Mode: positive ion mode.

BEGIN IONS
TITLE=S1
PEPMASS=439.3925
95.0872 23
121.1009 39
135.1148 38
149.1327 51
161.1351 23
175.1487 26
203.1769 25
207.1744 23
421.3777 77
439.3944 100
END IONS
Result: Ion formula C31H51O+; adduct and structure open. Observed at 723 s.

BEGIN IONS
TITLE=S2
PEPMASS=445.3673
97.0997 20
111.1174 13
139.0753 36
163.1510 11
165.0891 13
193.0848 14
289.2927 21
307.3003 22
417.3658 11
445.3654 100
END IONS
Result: Ion formula C29H49O3+; adduct and structure open. Observed at 723 s.

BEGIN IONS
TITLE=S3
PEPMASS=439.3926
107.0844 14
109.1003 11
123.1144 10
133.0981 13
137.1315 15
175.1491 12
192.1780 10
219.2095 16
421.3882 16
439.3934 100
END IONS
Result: Tentative composition C31H51O+. Observed at 724 s.

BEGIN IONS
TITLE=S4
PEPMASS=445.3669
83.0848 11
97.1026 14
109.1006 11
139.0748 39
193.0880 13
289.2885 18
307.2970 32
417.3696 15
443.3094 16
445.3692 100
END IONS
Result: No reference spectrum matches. No confident formula. Small ions: 109.1006 C8H13+, 83.0848 C6H11+. Observed at 724 s.

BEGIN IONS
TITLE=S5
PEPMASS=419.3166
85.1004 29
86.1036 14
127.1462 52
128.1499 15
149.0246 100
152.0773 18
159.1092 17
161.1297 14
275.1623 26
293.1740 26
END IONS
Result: Ion formula C26H43O4+; adduct and structure open. A better scan would help confirm this. Observed at 726 s.

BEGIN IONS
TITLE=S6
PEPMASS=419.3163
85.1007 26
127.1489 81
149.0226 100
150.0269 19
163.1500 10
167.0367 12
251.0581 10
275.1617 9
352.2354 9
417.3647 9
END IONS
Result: Tentative composition C26H43O4+. Observed at 727 s.
Fragment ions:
149.0226 = C8H5O3+
85.1007 = C6H13+
Candidates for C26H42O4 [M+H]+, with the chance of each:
25% Diisononyl phthalate, CC(C)CCCCCCOC(=O)c1ccccc1C(=O)OCCCCCCC(C)C
4% Bis(3,5,5-trimethylhexyl) phthalate, CC(CCOC(=O)c1ccccc1C(=O)OCCC(C)CC(C)(C)C)CC(C)(C)C
71% something else

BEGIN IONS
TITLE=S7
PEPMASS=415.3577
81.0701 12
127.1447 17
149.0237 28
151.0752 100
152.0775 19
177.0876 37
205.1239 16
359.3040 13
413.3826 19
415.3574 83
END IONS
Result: Tentative composition C28H47O2+. A better scan would help confirm this. Observed at 727 s.

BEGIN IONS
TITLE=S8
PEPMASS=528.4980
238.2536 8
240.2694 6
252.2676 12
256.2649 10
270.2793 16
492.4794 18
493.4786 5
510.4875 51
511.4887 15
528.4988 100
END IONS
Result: Tentatively the lipid Cer 32:0;O3 (C32H65NO4, [M+H]+). A better scan would help confirm this. Observed at 732 s.
Fragment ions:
528.4988 = C32H66NO4+ (precursor)
510.4875 = C32H64NO3+ (H2O lost)
270.2793 = C17H36NO+
252.2676 = C17H34N+

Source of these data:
Species: Mus musculus
Mass spectrometer: Bruker impact HD (Q-TOF)
Preparation in this study: Untargeted LC-MS/MS on a Bruker impact HD Q-TOF of extracts from maternal and fetal tissues, serum, urine, feces and cecal content.
Sample metadata: time: embryonic day 17.5; material: feces
Dataset: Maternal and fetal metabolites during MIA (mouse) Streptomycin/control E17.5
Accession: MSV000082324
